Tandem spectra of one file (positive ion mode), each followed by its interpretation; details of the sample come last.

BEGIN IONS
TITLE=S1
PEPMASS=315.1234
105.0344 145 C7H5O+
149.0609 999 C9H9O2+
150.0639 157
END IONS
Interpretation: [M+H]+ of C18H18O5; best candidate, uncertain: Diethylene glycol dibenzoate, O=C(OCCOCCOC(=O)c1ccccc1)c1ccccc1. Confidence 0.62. Retention 5.3 min.
Chance of each structure for C18H18O5 [M+H]+: 62% Diethylene glycol dibenzoate, O=C(OCCOCCOC(=O)c1ccccc1)c1ccccc1 | 38% other

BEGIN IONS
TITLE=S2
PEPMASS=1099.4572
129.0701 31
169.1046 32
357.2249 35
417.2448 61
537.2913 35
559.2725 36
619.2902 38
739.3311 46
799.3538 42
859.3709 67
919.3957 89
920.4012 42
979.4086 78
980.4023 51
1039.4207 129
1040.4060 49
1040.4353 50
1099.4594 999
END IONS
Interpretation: Precursor loses C6H12O6 to 919.3957. Low-mass fragments fit 129.0701 C10H9+. Retention 5.4 min.

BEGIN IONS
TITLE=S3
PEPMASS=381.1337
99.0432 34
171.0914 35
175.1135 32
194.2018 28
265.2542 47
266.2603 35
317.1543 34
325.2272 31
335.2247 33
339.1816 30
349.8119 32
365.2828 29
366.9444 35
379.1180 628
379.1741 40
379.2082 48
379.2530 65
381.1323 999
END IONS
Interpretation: Best ion formula, uncertain: C20H22NaO6+. This scan alone may not settle the call. Retention 5.2 min.

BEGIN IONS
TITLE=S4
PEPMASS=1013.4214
143.0886 23
205.1016 24 C16H13+
221.1351 39 C17H17+
233.1322 23
357.2864 32
391.2281 29
392.2302 68
451.2474 44
593.2745 56 C32H42NaO9+
653.2980 70
713.3223 35
773.3495 38
774.3510 25
833.3711 43
893.3777 126 C42H62NaO19+
953.3999 128 C44H66NaO21+ loss of C2H4O2
954.4182 72
1013.4218 999 C46H70NaO23+ precursor
END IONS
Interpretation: Best ion formula, uncertain: C46H70NaO23+. This scan alone may not settle the call. Confidence 0.78. Retention 5.2 min.

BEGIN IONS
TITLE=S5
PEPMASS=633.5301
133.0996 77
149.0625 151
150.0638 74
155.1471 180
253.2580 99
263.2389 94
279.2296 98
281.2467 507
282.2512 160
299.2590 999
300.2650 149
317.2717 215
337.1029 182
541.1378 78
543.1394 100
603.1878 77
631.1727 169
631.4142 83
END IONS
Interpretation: Ion formula C36H73O8+; adduct and structure open. This scan alone may not settle the call. Retention 5.5 min.

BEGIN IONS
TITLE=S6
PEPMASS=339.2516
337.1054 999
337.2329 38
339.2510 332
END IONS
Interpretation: Best ion formula, uncertain: C18H36NaO4+. Some main peaks are unassigned, so the spectrum may be mixed. Retention 5.5 min.

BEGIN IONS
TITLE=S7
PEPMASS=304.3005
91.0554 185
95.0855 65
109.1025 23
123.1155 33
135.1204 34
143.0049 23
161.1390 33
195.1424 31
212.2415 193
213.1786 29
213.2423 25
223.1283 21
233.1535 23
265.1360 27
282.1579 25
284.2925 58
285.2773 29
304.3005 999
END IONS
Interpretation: Ion formula C21H38N+; adduct and structure open. Retention 5.7 min.

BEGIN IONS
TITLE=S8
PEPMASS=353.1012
95.0870 30
233.0797 999 C11H14NaO4+
234.0841 83
261.2212 41
334.3153 31
351.3369 97
353.0999 817 C18H18NaO6+ precursor
END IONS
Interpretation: Likely formula C18H18O6 ([M+Na]+, ion C18H18NaO6+). This scan alone may not settle the call. Confidence 0.84. Retention 5.5 min.
Chance of each structure for C18H18O6 [M+Na]+: 18% O=C(OCCOCCOC(=O)c1ccccc1O)c1ccccc1 (in silico) | 82% other

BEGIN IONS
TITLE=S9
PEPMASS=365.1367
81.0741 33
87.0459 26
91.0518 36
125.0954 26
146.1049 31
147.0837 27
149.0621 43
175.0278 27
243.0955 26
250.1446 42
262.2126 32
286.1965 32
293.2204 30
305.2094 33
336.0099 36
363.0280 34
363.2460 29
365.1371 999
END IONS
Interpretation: Best ion formula, uncertain: C20H22NaO5+. This scan alone may not settle the call. Retention 5.4 min.

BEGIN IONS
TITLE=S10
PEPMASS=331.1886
105.0346 38
119.0508 78 C8H7O+
123.0459 20
135.1202 27
148.9298 20
149.0603 999 C9H9O2+
150.0647 56
163.0767 90 C10H11O2+
204.1107 33
296.2902 24
321.1992 25
331.1898 484 C20H27O4+ precursor
END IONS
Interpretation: Best ion formula, uncertain: C20H27O4+. This scan alone may not settle the call. Confidence 0.85. Retention 5.6 min.

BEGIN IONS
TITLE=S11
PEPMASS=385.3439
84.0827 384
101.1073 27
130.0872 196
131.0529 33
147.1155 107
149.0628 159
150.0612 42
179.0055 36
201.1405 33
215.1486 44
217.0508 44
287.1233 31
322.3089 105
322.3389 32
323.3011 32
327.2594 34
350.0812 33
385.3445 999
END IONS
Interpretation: Ion formula C22H45N2O3+; adduct and structure open. Retention 5.6 min.

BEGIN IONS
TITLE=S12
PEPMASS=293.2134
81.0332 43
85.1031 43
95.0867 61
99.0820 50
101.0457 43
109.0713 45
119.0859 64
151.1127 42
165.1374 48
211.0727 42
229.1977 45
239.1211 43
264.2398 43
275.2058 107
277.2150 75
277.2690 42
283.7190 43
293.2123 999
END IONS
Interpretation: Ion formula C18H29O3+; adduct and structure open. This scan alone may not settle the call. Retention 5.5 min.

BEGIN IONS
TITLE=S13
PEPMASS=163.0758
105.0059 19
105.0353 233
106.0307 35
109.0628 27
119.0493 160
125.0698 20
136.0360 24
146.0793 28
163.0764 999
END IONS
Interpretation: Ion formula C10H11O2+; adduct and structure open. This scan alone may not settle the call. Retention 5.6 min.

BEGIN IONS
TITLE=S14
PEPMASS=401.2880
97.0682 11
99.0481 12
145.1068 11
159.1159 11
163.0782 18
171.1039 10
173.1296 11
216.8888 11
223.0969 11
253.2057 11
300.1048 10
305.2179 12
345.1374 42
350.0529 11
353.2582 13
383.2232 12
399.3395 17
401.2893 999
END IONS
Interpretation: Best ion formula, uncertain: C20H42NaO6+. This ion alone may not settle the call. Retention 5.6 min.

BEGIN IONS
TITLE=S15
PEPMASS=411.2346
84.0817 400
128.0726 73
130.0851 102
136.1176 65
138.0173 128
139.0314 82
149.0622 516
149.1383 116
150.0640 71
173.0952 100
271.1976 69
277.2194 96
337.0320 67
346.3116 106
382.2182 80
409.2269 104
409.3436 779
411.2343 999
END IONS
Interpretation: Low-mass fragments fit 84.0817 C5H10N+. Possible markers: 84.0817 (lysine or pipecolate immonium). Retention 5.4 min.

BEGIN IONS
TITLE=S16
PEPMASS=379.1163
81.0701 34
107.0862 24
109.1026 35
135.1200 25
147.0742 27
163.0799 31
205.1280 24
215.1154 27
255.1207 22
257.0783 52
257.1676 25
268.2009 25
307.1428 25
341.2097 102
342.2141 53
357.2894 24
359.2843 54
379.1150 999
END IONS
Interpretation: Best ion formula, uncertain: C20H20NaO6+. Retention 5.2 min.

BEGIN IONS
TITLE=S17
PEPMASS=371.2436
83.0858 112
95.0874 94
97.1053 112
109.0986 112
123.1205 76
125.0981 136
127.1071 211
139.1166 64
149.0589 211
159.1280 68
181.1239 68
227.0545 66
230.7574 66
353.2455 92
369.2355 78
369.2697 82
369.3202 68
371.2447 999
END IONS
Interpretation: Best ion formula, uncertain: C20H35O6+. Retention 5.4 min.

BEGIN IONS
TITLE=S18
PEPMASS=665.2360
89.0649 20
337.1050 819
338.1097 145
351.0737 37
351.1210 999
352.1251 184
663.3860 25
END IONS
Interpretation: Tentative formulas, best first: C37H38NaO10+ (85% of fragment height). Retention 5.6 min.

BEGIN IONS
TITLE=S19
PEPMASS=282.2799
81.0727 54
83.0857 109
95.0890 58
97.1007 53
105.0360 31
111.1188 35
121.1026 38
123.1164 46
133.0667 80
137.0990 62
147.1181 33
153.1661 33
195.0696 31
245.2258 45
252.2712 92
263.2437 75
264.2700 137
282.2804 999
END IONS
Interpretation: Ion formula C18H36NO+; adduct and structure open. Retention 5.4 min.

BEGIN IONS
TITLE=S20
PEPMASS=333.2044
105.0343 73 C7H5O+
117.0740 23
120.0856 25
123.0426 47
149.0614 999 C9H9O2+
150.0659 94
151.0681 48
161.9631 26
177.0191 24
207.1518 33
208.8633 21
215.0259 26
260.8287 23
296.6951 24
331.1277 28
331.1947 142
331.6940 22
333.2056 583 C20H29O4+ precursor
END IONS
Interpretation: Best ion formula, uncertain: C20H29O4+. This scan alone may not settle the call. Confidence 0.72. Retention 5.7 min.

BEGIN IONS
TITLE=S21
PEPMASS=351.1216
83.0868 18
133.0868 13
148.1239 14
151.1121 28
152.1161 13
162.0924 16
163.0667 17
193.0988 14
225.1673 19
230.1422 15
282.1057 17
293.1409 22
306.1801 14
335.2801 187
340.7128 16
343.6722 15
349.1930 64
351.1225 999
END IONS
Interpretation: Ion formula C19H20NaO5+; adduct and structure open. This ion alone may not settle the call. Retention 5.6 min.

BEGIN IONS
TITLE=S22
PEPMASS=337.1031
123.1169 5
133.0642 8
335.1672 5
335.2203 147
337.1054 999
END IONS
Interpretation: Best ion formula, uncertain: C18H18NaO5+. This ion alone may not settle the call. Retention 5.3 min.

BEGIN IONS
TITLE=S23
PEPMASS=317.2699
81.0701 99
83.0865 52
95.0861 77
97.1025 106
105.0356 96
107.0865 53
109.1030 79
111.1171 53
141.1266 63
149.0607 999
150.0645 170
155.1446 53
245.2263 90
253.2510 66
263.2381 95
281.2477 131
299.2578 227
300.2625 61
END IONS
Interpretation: Ion formula C18H37O4+; adduct and structure open. Retention 5.5 min.

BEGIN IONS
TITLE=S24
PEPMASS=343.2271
85.0655 67 C5H9O+
105.0338 100 C7H5O+
109.1011 42 C8H13+
133.0686 151
145.0596 55
149.0597 94 C9H9O2+
151.0374 67
163.0762 999 C10H11O2+
164.0780 46
181.1043 42
199.1110 45
213.0885 54
229.1554 41
243.0935 41
315.2261 66
325.2183 46 C22H29O2+ loss of H2O
333.1253 66
343.2249 283 C22H31O3+ precursor
END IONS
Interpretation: Best ion formula, uncertain: C22H31O3+. Confidence 0.82. Retention 5.6 min.
Chance of each structure for C22H30O3 [M+H]+: 10% siccanin, Cc1cc(O)c2c(c1)OC1(C)CCC3C(C)(C)CCCC34COC2C14 | 90% other

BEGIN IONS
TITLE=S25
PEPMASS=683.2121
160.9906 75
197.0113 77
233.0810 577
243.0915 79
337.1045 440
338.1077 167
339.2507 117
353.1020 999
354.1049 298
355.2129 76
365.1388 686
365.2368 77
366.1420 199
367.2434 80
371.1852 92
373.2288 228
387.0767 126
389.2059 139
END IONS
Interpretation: Best ion formula, uncertain: C36H36NaO12+. This scan alone may not settle the call. Confidence 0.81. Retention 5.5 min.

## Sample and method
MS platform: maXis
Run type: blank
Data set: Danone fermentation study
Accession: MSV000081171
